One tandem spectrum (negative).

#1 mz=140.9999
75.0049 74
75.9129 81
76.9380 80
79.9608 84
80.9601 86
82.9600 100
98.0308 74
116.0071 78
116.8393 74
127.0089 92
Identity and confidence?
Likely inorganic or metal-containing ion. The spectrum may be mixed. Retention 2.8 min. Collision energy 30.

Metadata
Organism or sample type: Homo sapiens
MS platform: Thermo Q Exactive Plus Orbitrap
Material: jejunum lumen supernatant
Time: time point 7
Method: CSH, negative mode
This injection: factor: Time point 7
Project: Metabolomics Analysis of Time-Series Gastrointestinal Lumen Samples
